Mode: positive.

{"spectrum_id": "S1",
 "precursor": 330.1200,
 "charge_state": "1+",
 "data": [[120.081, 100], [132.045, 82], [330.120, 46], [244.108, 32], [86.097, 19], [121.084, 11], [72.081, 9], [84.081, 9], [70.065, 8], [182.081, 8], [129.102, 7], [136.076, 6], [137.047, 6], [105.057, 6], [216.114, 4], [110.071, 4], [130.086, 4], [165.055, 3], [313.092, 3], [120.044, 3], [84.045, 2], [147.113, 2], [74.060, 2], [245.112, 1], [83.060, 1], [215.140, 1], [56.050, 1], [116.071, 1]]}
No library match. Ranked ion formulas (unconfirmed): C15H16N5O4+ 0.84. Top candidate: [M+H]+ of C15H15N5O4. Low-mass fragments fit 120.081 C8H10N+, 86.097 C5H12N+, 72.081 C4H10N+. It comes off at 2.1 min.

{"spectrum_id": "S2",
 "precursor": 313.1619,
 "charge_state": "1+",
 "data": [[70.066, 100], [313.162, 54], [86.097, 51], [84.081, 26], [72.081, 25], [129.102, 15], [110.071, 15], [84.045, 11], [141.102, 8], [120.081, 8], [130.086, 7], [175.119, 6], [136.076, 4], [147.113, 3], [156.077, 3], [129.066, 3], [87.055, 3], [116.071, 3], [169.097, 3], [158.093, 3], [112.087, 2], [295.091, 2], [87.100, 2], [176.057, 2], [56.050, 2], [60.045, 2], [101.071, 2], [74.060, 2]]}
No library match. Ranked ion formulas (unconfirmed): C12H21N6O4+ 0.32. Low-mass fragments fit 86.097 C5H12N+, 84.081 C5H10N+, 70.066 C4H8N+. It comes off at 2.2 min.

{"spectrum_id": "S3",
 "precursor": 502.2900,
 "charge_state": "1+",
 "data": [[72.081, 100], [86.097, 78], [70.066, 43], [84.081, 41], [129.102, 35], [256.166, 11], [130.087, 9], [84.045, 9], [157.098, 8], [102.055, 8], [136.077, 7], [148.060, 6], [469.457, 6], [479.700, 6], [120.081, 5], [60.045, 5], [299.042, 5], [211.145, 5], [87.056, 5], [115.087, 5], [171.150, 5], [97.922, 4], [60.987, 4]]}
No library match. Ranked ion formulas (unconfirmed): C27H40N3O6+ 0.24. Low-mass fragments fit 86.097 C5H12N+, 72.081 C4H10N+, 70.066 C4H8N+. It comes off at 2.0 min.

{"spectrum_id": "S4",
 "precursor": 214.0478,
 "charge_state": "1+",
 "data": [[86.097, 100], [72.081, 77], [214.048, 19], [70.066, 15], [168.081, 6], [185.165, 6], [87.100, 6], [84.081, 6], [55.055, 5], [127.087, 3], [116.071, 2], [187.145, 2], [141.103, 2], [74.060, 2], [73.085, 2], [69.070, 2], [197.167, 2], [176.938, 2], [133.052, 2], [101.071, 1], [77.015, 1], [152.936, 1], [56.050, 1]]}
Best ion formula, uncertain: C10H9NNaO3+. This spectrum alone may not be enough to confirm it. Some main peaks are unassigned, so the spectrum may be mixed. It comes off at 2.3 min.

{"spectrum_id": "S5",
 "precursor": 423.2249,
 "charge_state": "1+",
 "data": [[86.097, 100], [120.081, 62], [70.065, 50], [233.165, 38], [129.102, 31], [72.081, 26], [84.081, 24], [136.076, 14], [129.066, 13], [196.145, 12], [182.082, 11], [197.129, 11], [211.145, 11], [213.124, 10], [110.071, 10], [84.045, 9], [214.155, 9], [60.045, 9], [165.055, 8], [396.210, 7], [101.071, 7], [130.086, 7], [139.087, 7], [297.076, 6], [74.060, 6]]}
Peaks explained: 120.081 C8H10N+, 86.097 C5H12N+. Ion C20H31N4O6+, likely [M+H]+ of C20H30N4O6; structure open. Class: Polypeptides. Confidence 0.89. It comes off at 1.9 min.

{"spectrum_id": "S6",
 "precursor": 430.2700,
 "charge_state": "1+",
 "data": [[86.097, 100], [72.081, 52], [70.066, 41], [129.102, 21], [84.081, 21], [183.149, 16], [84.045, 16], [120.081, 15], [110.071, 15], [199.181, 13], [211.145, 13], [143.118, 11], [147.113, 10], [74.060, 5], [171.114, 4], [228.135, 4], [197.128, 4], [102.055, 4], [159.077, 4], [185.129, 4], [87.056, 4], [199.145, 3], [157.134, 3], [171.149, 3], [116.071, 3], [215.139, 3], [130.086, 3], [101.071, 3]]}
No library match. Ranked ion formulas (unconfirmed): C24H36N3O4+ 0.61. Top candidate: [M+H]+ of C24H35N3O4. Low-mass fragments fit 86.097 C5H12N+, 72.081 C4H10N+, 70.066 C4H8N+. It comes off at 2.1 min.

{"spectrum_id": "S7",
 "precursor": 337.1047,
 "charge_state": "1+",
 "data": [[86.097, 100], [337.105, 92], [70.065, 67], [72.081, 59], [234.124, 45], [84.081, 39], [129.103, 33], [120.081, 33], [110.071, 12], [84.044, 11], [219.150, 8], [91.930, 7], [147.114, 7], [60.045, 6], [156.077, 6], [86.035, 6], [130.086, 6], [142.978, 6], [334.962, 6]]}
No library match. Formula: undetermined. Low-mass fragments fit 86.097 C5H12N+, 72.081 C4H10N+, 70.065 C4H8N+. It comes off at 1.9 min.

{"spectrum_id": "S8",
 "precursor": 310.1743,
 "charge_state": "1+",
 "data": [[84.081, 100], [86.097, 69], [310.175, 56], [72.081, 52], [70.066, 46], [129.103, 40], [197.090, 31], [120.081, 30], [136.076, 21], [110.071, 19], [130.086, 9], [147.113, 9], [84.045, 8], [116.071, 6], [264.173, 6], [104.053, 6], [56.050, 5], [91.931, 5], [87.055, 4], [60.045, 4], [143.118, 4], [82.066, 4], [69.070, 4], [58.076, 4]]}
Best ion formula, uncertain: C13H25N3NaO4+. Confidence 0.51. It comes off at 2.1 min.

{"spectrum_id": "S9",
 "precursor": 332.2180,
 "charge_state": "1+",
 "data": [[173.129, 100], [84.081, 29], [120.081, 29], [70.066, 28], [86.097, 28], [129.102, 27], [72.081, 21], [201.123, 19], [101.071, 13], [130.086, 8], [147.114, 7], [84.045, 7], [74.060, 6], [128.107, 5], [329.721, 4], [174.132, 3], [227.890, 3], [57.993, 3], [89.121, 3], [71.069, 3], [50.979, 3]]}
Fragments: 173.129 C8H17N2O2+, 129.102 C6H13N2O+, 120.081 C8H10N+, 86.097 C5H12N+, 84.081 C5H10N+, 70.066 C4H8N+. Ion C15H30N3O5+, likely [M+H]+ of C15H29N3O5; structure open. Confidence 0.94. It comes off at 1.9 min.
Structure candidates for C15H29N3O5 [M+H]+, most likely first: Thr-Val-Leu, CC(C)CC(NC(=O)C(NC(=O)C(N)C(C)O)C(C)C)C(=O)O: 21%; Thr-Val-Ile, CCC(C)C(NC(=O)C(NC(=O)C(N)C(C)O)C(C)C)C(=O)O: 9%; not listed: 70%

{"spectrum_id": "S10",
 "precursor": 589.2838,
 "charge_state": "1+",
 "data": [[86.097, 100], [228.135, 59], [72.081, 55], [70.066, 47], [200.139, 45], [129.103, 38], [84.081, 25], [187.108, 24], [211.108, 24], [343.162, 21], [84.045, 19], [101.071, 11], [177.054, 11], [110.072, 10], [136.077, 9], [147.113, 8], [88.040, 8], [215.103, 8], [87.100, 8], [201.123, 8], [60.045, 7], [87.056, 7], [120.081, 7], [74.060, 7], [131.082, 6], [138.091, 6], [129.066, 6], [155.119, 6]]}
Best ion formula, uncertain: C24H41N6O11+. This spectrum alone may not be enough to confirm it. Confidence 0.57. It comes off at 2.2 min.

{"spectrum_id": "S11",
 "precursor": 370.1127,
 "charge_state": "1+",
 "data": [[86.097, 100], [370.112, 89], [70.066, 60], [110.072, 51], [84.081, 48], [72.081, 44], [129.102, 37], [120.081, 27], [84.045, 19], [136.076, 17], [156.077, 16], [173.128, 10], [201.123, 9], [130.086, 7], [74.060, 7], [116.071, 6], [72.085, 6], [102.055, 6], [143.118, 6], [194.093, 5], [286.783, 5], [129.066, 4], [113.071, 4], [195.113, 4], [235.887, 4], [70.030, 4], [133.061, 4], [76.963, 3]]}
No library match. Formula: undetermined. Low-mass fragments fit 86.097 C5H12N+, 84.081 C5H10N+, 70.066 C4H8N+. It comes off at 2.1 min.

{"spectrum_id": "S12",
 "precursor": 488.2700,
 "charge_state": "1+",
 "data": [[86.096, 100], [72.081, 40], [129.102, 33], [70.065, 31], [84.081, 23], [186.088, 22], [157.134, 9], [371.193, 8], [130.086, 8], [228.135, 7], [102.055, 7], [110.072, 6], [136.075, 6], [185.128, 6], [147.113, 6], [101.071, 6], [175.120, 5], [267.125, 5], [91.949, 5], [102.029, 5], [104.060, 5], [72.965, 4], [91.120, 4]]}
Best ion formula, uncertain: C21H38N5O8+. Confidence 0.66. It comes off at 1.9 min.

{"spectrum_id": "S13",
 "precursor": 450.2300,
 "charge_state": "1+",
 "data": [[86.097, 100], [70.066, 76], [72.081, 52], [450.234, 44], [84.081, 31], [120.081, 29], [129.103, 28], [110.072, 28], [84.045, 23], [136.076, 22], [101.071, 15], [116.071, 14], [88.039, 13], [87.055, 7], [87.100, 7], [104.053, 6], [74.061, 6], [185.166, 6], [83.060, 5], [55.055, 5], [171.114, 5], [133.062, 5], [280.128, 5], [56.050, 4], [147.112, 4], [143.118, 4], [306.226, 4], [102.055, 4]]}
Best ion formula, uncertain: C19H33N5NaO6+. This ion alone may not settle the call. Confidence 0.66. It comes off at 2.2 min.

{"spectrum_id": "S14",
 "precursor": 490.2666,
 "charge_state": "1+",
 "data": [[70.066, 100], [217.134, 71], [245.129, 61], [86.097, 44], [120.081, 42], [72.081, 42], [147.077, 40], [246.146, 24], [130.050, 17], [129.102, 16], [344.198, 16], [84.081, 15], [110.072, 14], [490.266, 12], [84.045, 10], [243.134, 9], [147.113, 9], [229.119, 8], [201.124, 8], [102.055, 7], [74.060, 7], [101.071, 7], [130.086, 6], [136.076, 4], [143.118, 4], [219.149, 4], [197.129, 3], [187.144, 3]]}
Main product ions: 245.129 C14H17N2O2+, 217.134 C13H17N2O+, 70.066 C4H8N+. Ion C24H36N5O6+, likely [M+H]+ of C24H35N5O6; structure open. Confidence 0.80. It comes off at 2.2 min.
Structure candidates for C24H35N5O6 [M+H]+, most likely first: CC(C)C(NC(=O)C(Cc1ccccc1)NC(=O)C1CCCN1)C(=O)NC(CCC(N)=O)C(=O)O (in silico): 17%; not listed: 83%

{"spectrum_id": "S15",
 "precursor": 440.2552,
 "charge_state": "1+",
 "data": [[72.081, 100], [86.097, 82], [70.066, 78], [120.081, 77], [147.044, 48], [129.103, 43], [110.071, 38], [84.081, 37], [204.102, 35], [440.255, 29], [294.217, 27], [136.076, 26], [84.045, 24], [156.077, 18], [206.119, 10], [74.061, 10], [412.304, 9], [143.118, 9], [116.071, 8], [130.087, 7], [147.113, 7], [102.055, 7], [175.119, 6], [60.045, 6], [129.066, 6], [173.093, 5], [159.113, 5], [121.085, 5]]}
Best ion formula, uncertain: C25H34N3O4+. This scan alone may not settle the call. Confidence 0.74. It comes off at 2.2 min.

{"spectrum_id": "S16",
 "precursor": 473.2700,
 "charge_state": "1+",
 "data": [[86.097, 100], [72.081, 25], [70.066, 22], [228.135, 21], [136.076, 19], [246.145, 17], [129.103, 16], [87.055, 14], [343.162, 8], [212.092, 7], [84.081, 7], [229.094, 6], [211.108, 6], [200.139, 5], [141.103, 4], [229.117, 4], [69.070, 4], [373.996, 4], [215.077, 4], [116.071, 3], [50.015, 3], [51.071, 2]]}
Tentatively CCC(C)C(NC(=O)C(CC(C)C)NC(=O)C(N)CC(N)=O)C(=O)NC(CC(N)=O)C(=O)O or a related isomer (C20H36N6O7, [M+H]+). Class: Polypeptides. Confidence 0.51. It comes off at 1.9 min.

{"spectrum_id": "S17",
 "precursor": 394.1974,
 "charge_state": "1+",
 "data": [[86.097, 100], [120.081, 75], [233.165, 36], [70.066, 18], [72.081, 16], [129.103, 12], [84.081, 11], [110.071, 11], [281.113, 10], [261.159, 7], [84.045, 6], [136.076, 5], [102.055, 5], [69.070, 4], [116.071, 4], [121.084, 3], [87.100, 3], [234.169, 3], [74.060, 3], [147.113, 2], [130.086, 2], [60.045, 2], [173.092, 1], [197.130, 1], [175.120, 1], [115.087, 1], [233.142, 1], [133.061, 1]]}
Tentatively Ile-Phe-Asp, CCC(C)C(N)C(=O)NC(Cc1ccccc1)C(=O)NC(CC(=O)O)C(=O)O or a related isomer (C19H27N3O6, [M+H]+). Class: Carboxylic acids and derivatives. Confidence 0.51. It comes off at 2.2 min.
Structure candidates for C19H27N3O6 [M+H]+, most likely first: Ile-Phe-Asp, CCC(C)C(N)C(=O)NC(Cc1ccccc1)C(=O)NC(CC(=O)O)C(=O)O: 51%; Leu-Phe-Asp, CC(C)CC(N)C(=O)NC(Cc1ccccc1)C(=O)NC(CC(=O)O)C(=O)O: 9%; not listed: 40%

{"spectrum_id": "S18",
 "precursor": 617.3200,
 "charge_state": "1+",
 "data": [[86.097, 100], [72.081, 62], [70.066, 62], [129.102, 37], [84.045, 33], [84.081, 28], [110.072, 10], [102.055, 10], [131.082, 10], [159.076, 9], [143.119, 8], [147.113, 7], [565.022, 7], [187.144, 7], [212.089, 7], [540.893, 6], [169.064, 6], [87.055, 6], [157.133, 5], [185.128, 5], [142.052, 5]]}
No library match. Formula: undetermined. Low-mass fragments fit 86.097 C5H12N+, 72.081 C4H10N+, 70.066 C4H8N+. It comes off at 2.2 min.

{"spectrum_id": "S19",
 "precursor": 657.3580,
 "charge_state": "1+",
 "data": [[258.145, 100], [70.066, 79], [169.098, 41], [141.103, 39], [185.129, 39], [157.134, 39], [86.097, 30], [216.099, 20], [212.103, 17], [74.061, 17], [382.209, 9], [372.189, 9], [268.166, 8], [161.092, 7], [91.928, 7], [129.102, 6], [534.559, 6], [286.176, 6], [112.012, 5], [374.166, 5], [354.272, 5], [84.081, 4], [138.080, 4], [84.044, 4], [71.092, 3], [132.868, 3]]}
Ion C28H49N8O10+, likely [M+H]+ of C28H48N8O10; structure open. Confidence 0.89. It comes off at 2.1 min.
Structure candidates for C28H48N8O10 [M+H]+, most likely first: CC(C)CC(NC(=O)C(C)N)C(=O)NC(C(=O)NC(CC(N)=O)C(=O)N1CCCC1C(=O)NC(C)C(=O)NC(C)C(=O)O)C(C)O (in silico): 17%; not listed: 83%

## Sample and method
Sample origin: Mus musculus
Acquired on: Q Exactive
Study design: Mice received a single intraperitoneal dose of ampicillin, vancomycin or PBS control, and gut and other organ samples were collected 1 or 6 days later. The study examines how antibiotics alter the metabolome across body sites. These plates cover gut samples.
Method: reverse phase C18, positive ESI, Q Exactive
Extract: methanol-water (1:1)
Study: ABX 3D Mouse Plates 1-16
